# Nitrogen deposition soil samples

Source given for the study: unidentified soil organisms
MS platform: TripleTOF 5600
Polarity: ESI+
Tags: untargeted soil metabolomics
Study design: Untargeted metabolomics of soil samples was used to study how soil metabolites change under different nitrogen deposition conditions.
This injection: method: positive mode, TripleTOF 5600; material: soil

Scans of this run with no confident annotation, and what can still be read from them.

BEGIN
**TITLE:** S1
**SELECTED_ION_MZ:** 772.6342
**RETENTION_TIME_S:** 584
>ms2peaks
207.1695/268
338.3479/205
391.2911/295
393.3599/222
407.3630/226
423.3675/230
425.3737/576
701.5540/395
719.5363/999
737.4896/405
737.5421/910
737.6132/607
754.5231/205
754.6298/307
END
Losses from the precursor: H2O to 754.6298. No formula scored well. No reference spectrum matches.

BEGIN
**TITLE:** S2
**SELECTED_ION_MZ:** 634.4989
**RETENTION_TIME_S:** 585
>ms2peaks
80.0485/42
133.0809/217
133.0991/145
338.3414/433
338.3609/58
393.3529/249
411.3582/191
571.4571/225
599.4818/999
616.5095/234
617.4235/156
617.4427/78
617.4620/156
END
Ion formula probably C36H69NNaO6+. Another ion of the same compound would help confirm this.

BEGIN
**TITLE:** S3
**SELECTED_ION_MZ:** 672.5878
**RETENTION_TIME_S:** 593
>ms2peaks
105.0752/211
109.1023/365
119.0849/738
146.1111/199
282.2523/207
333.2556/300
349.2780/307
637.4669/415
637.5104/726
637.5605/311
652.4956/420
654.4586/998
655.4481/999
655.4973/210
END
Fragments with one fitting formula: 109.1023 C8H13+. No formula scored well. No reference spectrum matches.

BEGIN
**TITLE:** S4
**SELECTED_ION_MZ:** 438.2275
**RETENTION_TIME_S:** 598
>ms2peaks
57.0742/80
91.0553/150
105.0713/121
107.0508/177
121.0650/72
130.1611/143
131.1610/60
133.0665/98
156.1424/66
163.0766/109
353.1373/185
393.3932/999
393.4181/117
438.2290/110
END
Ion formula probably C26H32NO5+. This scan alone may not settle the call. Some main peaks are unassigned, so the spectrum may be mixed.

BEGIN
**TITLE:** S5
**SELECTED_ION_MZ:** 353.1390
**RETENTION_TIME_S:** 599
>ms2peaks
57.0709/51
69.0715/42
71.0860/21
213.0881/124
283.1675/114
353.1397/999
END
Ion formula probably C19H22NaO5+. Another ion of the same compound would help confirm this.

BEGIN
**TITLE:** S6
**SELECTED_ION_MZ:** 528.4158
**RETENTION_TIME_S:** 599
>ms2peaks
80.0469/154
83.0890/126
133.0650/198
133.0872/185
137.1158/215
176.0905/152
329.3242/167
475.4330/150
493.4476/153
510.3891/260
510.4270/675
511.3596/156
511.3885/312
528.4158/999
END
Losses from the precursor: NH3 to 511.3885. No formula scored well. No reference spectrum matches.

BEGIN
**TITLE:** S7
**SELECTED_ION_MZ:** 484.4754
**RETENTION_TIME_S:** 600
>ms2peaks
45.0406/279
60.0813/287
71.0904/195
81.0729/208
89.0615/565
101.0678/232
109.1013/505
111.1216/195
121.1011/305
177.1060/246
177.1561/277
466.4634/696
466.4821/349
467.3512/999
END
Losses from the precursor: H2O to 466.4634. Fragments with one fitting formula: 60.0813 C3H10N+. No formula scored well. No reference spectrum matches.

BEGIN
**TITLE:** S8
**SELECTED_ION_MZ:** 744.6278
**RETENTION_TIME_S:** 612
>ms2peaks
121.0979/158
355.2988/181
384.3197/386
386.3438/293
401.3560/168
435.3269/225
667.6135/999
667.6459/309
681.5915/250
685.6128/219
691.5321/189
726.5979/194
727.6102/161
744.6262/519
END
No formula scored well. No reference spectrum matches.

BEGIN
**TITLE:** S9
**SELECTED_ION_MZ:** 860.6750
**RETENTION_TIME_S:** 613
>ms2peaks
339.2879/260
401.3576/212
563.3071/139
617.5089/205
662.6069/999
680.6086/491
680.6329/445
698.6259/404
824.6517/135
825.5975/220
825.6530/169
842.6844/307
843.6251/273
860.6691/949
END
Losses from the precursor: 2 H2O to 824.6517, C6H10O5 to 698.6259, C6H12O6 to 680.6086. No formula scored well. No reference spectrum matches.

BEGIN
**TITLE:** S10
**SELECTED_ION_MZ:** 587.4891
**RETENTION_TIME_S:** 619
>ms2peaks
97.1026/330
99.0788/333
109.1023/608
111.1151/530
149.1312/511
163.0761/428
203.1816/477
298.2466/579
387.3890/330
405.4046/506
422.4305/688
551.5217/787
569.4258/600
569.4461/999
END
Fragments with one fitting formula: 109.1023 C8H13+, 97.1026 C7H13+. No formula scored well. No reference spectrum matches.

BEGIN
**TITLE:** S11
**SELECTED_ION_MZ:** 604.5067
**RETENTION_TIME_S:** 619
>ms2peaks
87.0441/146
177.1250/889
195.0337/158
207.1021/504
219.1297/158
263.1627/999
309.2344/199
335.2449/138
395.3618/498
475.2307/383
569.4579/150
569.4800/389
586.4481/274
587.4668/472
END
Fragments with one fitting formula: 87.0441 C4H7O2+. No formula scored well. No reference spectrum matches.

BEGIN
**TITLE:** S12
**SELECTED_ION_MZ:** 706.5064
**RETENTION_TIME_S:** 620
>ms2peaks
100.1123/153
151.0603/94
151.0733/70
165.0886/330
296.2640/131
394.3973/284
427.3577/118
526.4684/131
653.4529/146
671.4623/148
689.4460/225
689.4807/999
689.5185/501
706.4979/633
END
Losses from the precursor: NH3 to 689.4807. Fragments with one fitting formula: 100.1123 C6H14N+. No formula scored well. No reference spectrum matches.

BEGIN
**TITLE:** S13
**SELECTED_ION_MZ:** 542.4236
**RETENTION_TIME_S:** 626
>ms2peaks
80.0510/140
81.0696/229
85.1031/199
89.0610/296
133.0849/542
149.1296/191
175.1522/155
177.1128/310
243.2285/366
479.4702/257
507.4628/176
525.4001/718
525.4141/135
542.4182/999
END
Losses from the precursor: NH3 to 525.4001. Fragments with one fitting formula: 89.0610 C4H9O2+, 80.0510 C5H6N+. Commonly read as 89.0610 (polyethylene glycol unit), though other structures fit. No formula scored well. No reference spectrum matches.

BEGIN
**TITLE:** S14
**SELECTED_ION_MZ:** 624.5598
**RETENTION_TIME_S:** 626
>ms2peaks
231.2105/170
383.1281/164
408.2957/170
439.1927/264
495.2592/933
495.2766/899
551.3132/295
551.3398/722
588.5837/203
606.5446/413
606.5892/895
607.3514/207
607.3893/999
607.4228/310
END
Losses from the precursor: HCl to 588.5837. No formula scored well. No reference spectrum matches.

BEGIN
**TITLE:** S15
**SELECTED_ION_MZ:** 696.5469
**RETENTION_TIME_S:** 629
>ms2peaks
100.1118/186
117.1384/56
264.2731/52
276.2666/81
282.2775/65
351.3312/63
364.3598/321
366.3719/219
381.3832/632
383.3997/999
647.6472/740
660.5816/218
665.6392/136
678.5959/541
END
Ion formula probably C40H74NO8+. Another ion of the same compound would help confirm this.
